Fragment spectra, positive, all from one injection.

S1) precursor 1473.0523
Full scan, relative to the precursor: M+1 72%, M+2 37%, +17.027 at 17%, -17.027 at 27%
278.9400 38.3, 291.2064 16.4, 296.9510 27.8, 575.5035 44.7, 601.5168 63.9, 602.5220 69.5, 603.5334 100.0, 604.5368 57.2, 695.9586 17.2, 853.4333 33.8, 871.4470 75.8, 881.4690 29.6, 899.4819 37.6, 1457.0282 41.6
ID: Tentative composition C81H152NO17P2+. Some main peaks are unassigned, so the spectrum may be mixed. Elutes at 641 s. Energy setting: 21.

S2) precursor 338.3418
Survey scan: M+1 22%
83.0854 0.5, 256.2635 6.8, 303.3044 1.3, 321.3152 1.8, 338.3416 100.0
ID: Ion C22H44NO+, likely [M+H]+ of C22H43NO; structure open. Elutes at 641 s. Energy setting: 21.
Structure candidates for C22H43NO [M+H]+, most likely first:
  0.11 N-cyclohexylhexadecanamide, CCCCCCCCCCCCCCCC(=O)NC1CCCCC1
  0.89 other
Fragment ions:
  338.3416 C22H44NO+ precursor
  321.3152 C22H41O+
  303.3044 C22H39+
  256.2635 C16H34NO+
  83.0854 C6H11+

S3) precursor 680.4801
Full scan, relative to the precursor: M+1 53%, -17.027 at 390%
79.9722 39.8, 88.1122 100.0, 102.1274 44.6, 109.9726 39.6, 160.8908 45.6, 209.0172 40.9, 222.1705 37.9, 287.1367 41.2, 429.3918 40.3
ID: Composition C42H67NO4P+; not identified further. This ion alone may not settle the call. Elutes at 642 s. Energy setting: 21.

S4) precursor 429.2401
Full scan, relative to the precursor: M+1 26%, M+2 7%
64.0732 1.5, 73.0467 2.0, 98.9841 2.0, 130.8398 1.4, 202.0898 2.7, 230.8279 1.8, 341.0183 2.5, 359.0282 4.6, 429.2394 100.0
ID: Likely siloxane background ion. A better scan would help confirm this. Elutes at 642 s. Energy setting: 21.

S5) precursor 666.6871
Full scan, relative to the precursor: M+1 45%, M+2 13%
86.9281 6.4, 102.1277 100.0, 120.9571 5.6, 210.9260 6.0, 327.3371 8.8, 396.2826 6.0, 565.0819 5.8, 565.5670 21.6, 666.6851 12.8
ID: Candidate ion formulas, none certain: C42H88N3O2+ (score 0.38, explains 59%). Elutes at 643 s. Energy setting: 21.

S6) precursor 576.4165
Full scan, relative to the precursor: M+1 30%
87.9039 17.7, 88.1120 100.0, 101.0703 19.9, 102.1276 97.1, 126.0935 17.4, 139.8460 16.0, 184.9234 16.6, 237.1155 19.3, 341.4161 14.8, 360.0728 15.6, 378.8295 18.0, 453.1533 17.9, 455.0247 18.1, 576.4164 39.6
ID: No confident match or formula. Elutes at 643 s. Energy setting: 21.

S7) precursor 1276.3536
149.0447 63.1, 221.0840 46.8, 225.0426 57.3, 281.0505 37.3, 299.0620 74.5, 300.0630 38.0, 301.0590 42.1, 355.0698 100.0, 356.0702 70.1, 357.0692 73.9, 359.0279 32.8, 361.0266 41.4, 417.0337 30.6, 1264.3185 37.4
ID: Unknown. Elutes at 644 s. Energy setting: 21.

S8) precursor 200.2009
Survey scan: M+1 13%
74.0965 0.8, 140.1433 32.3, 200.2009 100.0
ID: Ion C12H26NO+, likely [M+H]+ of C12H25NO; structure open. Elutes at 644 s. Energy setting: 21.
Fragment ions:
  200.2009 C12H26NO+ precursor
  140.1433 C9H18N+

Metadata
Sample origin: Homo sapiens; human cytomegalovirus
Mass spectrometer: Thermo Orbitrap Exploris 240
Strain: primary human foreskin fibroblasts (HFF)
Time: 72 hours post infection
Material: cultured primary fibroblast cells
Method: positive mode, reversed phase C18
Dose: 100 ug/mL
Treatment: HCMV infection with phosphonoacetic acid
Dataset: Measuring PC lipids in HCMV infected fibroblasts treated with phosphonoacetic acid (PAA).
